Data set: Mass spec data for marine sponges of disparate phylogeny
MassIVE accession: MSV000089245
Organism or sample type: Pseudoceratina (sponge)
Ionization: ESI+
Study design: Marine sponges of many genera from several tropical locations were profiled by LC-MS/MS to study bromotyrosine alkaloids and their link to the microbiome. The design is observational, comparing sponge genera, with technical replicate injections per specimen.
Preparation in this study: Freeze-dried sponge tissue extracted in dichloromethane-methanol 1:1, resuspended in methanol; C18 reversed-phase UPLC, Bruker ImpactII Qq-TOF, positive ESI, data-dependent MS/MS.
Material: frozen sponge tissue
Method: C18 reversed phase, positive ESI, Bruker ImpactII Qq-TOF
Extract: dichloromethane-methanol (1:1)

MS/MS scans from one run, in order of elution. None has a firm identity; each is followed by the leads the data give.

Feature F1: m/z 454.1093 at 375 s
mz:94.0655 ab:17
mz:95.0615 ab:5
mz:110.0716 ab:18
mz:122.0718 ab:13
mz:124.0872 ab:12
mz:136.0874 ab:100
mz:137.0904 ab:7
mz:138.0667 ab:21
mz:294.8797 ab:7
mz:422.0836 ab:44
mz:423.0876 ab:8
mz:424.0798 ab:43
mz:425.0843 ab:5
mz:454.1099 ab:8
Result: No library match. Formula: undetermined. Neutral losses: CH4O to 422.0836. Small ions: 95.0615 C5H7N2+, 94.0655 C6H8N+.

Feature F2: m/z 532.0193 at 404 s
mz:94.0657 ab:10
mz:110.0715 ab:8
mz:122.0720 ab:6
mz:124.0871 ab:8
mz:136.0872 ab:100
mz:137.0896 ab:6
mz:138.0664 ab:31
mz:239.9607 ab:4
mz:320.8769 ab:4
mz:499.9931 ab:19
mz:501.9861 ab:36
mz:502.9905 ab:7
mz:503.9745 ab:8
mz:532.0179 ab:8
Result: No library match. Formula: undetermined. Neutral losses: CH4O to 499.9931. Small ions: 94.0657 C6H8N+.

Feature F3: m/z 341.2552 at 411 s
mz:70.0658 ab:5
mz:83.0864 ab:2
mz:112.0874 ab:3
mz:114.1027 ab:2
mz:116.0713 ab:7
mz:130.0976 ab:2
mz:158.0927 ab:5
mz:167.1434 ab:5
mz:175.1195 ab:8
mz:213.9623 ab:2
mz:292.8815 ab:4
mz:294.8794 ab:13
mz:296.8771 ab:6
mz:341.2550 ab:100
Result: The ion is C17H33N4O3+. Class: Carboxylic acids and derivatives. Estimated probability 1.00.
Peak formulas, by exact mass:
- 70.0658: C4H8N+
- 83.0864: C6H11+
- 112.0874: C5H10N3+
- 114.1027: C5H12N3+
- 116.0713: C5H10NO2+
- 130.0976: C5H12N3O+
- 158.0927: C6H12N3O2+
- 167.1434: C11H19O+
- 175.1195: C6H15N4O2+
- 341.2550: C17H33N4O3+ precursor

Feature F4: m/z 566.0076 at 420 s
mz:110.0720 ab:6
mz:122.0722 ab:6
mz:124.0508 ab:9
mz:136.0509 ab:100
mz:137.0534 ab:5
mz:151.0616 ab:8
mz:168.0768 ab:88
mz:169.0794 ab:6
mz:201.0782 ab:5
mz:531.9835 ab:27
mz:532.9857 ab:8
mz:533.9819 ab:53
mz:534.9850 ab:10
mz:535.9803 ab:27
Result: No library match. Formula: undetermined. Neutral losses: CH4O to 533.9819.

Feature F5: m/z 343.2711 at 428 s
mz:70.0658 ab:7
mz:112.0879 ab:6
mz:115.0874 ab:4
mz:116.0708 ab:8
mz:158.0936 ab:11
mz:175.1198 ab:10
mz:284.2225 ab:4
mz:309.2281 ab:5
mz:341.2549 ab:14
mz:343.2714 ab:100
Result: Likely formula C17H34N4O3 ([M+H]+, ion C17H35N4O3+). Class: Carboxylic acids and derivatives. Estimated probability 0.98.
Peak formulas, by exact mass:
- 70.0658: C4H8N+
- 112.0879: C5H10N3+
- 115.0874: C5H11N2O+
- 116.0708: C5H10NO2+
- 158.0936: C6H12N3O2+
- 175.1198: C6H15N4O2+
- 284.2225: C16H30NO3+ loss of CH5N3
- 309.2281: C16H29N4O2+ loss of CH6O
- 343.2714: C17H35N4O3+ precursor

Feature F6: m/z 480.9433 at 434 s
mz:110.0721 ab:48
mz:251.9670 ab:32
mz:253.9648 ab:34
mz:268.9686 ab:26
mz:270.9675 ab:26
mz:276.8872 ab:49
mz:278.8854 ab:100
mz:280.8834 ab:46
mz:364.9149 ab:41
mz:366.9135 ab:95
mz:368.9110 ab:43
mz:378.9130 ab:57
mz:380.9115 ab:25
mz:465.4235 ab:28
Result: Reads as inorganic or metal-containing ion. Estimated probability 0.80.

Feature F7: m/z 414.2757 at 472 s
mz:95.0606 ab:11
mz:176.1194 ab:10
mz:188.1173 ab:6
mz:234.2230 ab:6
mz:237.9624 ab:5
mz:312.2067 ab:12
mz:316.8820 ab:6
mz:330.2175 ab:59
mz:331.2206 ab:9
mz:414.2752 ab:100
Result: Best ion formula, uncertain: C24H36N3O3+. Estimated probability 0.72.
Structure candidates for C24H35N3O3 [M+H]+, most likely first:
- CCCC(C)Cc1ncc2c(OC3CCOCC3)ncc(C3CCC(O)CC3)c2n1 38%
- not listed 62%
Peak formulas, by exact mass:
- 95.0606: C5H7N2+
- 176.1194: C10H14N3+
- 188.1173: C11H14N3+
- 234.2230: C16H28N+
- 312.2067: C19H26N3O+
- 330.2175: C19H28N3O2+ loss of C5H8O
- 414.2752: C24H36N3O3+ precursor

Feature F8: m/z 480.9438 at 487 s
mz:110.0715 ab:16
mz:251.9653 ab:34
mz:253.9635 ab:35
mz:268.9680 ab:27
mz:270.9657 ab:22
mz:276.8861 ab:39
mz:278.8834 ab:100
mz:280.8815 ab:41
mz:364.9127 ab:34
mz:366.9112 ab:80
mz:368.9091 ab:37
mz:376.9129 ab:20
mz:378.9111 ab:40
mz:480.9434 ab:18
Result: Reads as inorganic or metal-containing ion. Estimated probability 0.80.

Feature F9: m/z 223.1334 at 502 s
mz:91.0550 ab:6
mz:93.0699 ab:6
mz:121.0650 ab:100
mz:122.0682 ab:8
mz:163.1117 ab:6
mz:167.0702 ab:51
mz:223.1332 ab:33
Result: Likely formula C13H18O3 ([M+H]+, ion C13H19O3+). Estimated probability 0.79.
Structure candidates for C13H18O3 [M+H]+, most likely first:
- butyl 2-(4-methoxyphenyl)acetate, CCCCOC(=O)Cc1ccc(OC)cc1 21%
- not listed 79%
Peak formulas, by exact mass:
- 91.0550: C7H7+
- 93.0699: C7H9+
- 121.0650: C8H9O+
- 163.1117: C11H15O+ loss of C2H4O2
- 167.0702: C9H11O3+ loss of C4H8
- 223.1332: C13H19O3+ precursor

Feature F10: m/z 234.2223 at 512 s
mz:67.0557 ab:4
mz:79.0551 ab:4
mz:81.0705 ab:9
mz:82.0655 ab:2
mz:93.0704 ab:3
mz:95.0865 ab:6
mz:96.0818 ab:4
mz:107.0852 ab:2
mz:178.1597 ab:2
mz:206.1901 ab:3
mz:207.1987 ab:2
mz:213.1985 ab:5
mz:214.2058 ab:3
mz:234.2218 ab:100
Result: Likely formula C16H27N ([M+H]+, ion C16H28N+). Estimated probability 0.77.
Peak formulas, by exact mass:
- 67.0557: C5H7+
- 79.0551: C6H7+
- 81.0705: C6H9+
- 82.0655: C5H8N+
- 93.0704: C7H9+
- 95.0865: C7H11+
- 96.0818: C6H10N+
- 107.0852: C8H11+
- 178.1597: C12H20N+ loss of C4H8
- 206.1901: C14H24N+ loss of C2H4
- 234.2218: C16H28N+ precursor

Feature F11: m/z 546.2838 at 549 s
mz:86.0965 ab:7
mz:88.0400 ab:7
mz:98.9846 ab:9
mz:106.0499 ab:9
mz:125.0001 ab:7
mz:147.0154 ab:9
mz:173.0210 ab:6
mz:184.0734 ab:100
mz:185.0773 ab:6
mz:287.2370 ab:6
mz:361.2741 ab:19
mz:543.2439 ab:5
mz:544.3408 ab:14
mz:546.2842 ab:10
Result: Probably LPS 20:4, C26H44NO9P, as [M+H]+. Estimated probability 0.88.
Peak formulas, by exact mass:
- 86.0965: C5H12N+
- 88.0400: C3H6NO2+
- 98.9846: H4O4P+
- 106.0499: C3H8NO3+
- 125.0001: C2H6O4P+
- 173.0210: C3H10O6P+
- 184.0734: C5H15NO4P+
- 287.2370: C20H31O+
- 361.2741: C23H37O3+
- 546.2842: C26H45NO9P+ precursor

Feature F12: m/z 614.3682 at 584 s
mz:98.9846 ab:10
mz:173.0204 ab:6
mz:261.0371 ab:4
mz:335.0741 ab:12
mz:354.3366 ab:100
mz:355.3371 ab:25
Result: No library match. Tentative formulas, best first: C33H53NNaO8+ (score 0.17, explains 100%).

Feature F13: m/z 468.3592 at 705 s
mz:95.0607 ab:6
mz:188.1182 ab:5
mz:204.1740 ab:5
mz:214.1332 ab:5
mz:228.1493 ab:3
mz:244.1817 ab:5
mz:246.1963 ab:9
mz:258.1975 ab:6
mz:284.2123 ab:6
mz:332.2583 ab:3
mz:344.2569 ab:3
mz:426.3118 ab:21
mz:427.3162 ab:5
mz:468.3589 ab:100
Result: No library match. Tentative formulas, best first: C29H46N3O2+ (score 0.45, explains 100%). Neutral losses: C3H6 to 426.3118. Small ions: 95.0607 C5H7N2+.

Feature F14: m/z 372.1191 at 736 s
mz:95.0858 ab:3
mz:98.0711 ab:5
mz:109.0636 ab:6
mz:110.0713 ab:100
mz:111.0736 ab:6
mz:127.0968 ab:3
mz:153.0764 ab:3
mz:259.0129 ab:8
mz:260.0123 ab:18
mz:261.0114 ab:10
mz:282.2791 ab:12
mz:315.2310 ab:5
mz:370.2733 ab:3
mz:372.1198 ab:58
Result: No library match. Tentative formulas, best first: C18H18N3O6+ (score 0.37, explains 64%).

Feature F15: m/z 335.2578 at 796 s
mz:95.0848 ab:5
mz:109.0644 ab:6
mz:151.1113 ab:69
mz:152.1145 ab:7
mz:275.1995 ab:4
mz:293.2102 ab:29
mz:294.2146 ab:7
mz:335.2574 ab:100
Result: Best ion formula, uncertain: C21H35O3+. Estimated probability 0.62.
Peak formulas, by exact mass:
- 95.0848: C7H11+
- 109.0644: C7H9O+
- 151.1113: C10H15O+
- 275.1995: C18H27O2+ loss of C3H8O
- 293.2102: C18H29O3+ loss of C3H6
- 335.2574: C21H35O3+ precursor

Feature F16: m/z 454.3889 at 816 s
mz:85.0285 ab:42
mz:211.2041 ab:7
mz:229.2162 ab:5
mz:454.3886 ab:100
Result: Best ion formula, uncertain: C27H52NO4+. Class: Fatty Acyls. Estimated probability 0.82.
Peak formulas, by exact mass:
- 85.0285: C4H5O2+
- 211.2041: C14H27O+
- 229.2162: C14H29O2+
- 454.3886: C27H52NO4+ precursor

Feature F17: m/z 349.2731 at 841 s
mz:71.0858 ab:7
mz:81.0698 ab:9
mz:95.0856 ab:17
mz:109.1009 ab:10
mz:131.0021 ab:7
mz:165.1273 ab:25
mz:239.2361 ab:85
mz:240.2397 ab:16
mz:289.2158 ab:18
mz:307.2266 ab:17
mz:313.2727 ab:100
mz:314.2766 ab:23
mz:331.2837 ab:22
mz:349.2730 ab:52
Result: Best ion formula, uncertain: C22H37O3+. This ion alone may not settle the call. Estimated probability 0.85.
Peak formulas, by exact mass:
- 71.0858: C5H11+
- 81.0698: C6H9+
- 95.0856: C7H11+
- 109.1009: C8H13+
- 165.1273: C11H17O+
- 239.2361: C16H31O+
- 289.2158: C19H29O2+ loss of C3H8O
- 307.2266: C19H31O3+ loss of C3H6
- 349.2730: C22H37O3+ precursor

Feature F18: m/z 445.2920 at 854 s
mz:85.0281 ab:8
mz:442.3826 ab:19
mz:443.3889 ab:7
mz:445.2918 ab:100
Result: Best ion formula, uncertain: C27H41O5+. A better scan would help confirm this.

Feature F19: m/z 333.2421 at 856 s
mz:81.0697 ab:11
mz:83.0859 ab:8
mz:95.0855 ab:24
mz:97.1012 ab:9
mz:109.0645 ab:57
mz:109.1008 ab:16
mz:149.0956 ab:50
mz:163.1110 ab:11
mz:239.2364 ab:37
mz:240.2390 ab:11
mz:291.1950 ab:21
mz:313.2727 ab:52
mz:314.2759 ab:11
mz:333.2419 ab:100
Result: Best ion formula, uncertain: C21H33O3+. Estimated probability 0.66.
Structure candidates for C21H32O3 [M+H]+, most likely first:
- CC(O)C1(O)CCC2C3CCC4=CC(=O)CCC4(C)C3CCC21C 10%
- not listed 90%
Peak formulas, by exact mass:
- 81.0697: C6H9+
- 83.0859: C6H11+
- 95.0855: C7H11+
- 97.1012: C7H13+
- 109.0645: C7H9O+
- 109.1008: C8H13+
- 149.0956: C10H13O+
- 163.1110: C11H15O+
- 291.1950: C18H27O3+ loss of C3H6
- 333.2419: C21H33O3+ precursor

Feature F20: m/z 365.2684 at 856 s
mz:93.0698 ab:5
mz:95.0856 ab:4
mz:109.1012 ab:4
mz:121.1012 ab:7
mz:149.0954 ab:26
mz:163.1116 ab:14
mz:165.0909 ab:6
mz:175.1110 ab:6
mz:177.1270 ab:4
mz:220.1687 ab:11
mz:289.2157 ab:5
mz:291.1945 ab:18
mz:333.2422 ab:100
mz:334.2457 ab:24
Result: Likely formula C22H36O4 ([M+H]+, ion C22H37O4+). Estimated probability 0.89.
Structure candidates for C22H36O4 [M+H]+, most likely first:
- COC1(OC)CCC2(C)C3CCC4(C)C(=O)CCC4(O)C3CCC2(C)C1 16%
- dimethyl (5E,8E,11E)-icosa-5,8,11-trienedioate, COC(=O)CCCC=CCC=CCC=CCCCCCCCC(=O)OC 5%
- methyl 18-methoxy-11-oxoicosa-12,14,16-trienoate, CCC(C=CC=CC=CC(=O)CCCCCCCCCC(=O)OC)OC 3%
- not listed 76%
Peak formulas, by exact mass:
- 93.0698: C7H9+
- 95.0856: C7H11+
- 109.1012: C8H13+
- 121.1012: C9H13+
- 149.0954: C10H13O+
- 163.1116: C11H15O+
- 165.0909: C10H13O2+
- 175.1110: C12H15O+
- 177.1270: C12H17O+
- 289.2157: C19H29O2+ loss of C3H8O2
- 291.1945: C18H27O3+ loss of C4H10O
- 333.2422: C21H33O3+ loss of CH4O

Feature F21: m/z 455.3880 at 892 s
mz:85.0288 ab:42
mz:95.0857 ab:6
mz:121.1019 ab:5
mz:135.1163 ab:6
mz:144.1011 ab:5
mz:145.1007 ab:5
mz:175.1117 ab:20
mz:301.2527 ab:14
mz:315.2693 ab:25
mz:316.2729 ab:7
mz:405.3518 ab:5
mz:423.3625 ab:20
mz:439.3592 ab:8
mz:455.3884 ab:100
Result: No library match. Formula: undetermined. Neutral losses: CH4O to 423.3625. Small ions: 121.1019 C9H13+, 95.0857 C7H11+, 85.0288 C4H5O2+.

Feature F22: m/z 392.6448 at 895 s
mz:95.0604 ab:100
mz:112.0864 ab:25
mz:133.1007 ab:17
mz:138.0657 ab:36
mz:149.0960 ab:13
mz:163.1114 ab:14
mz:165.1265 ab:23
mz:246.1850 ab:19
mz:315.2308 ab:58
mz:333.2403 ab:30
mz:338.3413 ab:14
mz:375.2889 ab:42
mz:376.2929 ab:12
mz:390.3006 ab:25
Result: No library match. Formula: undetermined. Small ions: 95.0604 C5H7N2+.

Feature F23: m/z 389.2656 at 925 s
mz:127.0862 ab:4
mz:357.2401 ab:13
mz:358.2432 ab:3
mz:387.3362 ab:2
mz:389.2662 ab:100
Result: Best ion formula, uncertain: C24H37O4+. A better scan would help confirm this. Estimated probability 0.54.
Peak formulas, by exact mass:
- 357.2401: C23H33O3+ loss of CH4O
- 389.2662: C24H37O4+ precursor

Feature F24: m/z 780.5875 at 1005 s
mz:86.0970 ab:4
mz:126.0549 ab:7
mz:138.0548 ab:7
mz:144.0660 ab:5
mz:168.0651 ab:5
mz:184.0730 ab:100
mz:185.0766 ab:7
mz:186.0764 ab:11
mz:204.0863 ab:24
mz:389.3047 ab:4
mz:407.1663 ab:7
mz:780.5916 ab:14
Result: Best ion formula, uncertain: C45H83NO7P+. Estimated probability 0.72.
Peak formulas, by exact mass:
- 126.0549: C6H8NO2+
- 138.0548: C7H8NO2+
- 144.0660: C6H10NO3+
- 168.0651: C8H10NO3+
- 184.0730: C5H15NO4P+
- 780.5916: C45H83NO7P+ precursor

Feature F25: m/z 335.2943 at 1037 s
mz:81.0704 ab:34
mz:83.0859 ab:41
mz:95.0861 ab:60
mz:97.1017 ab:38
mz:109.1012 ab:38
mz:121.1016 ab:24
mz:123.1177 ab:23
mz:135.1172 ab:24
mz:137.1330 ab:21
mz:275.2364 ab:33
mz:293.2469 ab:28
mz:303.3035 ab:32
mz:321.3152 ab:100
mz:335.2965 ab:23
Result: The ion is C22H39O2+. Estimated probability 0.96.
Peak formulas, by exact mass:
- 81.0704: C6H9+
- 83.0859: C6H11+
- 95.0861: C7H11+
- 97.1017: C7H13+
- 109.1012: C8H13+
- 121.1016: C9H13+
- 123.1177: C9H15+
- 135.1172: C10H15+
- 137.1330: C10H17+
- 275.2364: C19H31O+ loss of C3H8O
- 293.2469: C19H33O2+ loss of C3H6
- 335.2965: C22H39O2+ precursor

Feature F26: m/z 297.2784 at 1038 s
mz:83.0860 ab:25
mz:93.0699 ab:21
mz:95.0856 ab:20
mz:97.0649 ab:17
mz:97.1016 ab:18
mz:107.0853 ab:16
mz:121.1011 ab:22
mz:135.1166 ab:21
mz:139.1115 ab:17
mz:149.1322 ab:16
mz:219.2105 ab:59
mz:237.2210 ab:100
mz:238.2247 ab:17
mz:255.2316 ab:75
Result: A weak lead: FA 16:1 ester of isopropanol, C19H36O2, [M+H]+. Estimated probability 0.56.
Peak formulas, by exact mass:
- 83.0860: C6H11+
- 93.0699: C7H9+
- 95.0856: C7H11+
- 97.0649: C6H9O+
- 97.1016: C7H13+
- 107.0853: C8H11+
- 121.1011: C9H13+
- 135.1166: C10H15+
- 139.1115: C9H15O+
- 149.1322: C11H17+
- 219.2105: C16H27+ loss of C3H10O2
- 237.2210: C16H29O+ loss of C3H8O
- 255.2316: C16H31O2+ loss of C3H6

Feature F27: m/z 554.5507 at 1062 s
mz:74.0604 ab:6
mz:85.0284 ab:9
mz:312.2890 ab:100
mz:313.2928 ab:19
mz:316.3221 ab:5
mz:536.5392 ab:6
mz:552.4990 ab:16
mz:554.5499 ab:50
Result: A weak lead: Cer 35:0;O2, C35H71NO3, [M+H]+. Estimated probability 0.60.
Peak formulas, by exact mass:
- 74.0604: C3H8NO+
- 85.0284: C4H5O2+
- 312.2890: C19H38NO2+
- 316.3221: C19H42NO2+
- 536.5392: C35H70NO2+ loss of H2O
- 554.5499: C35H72NO3+ precursor
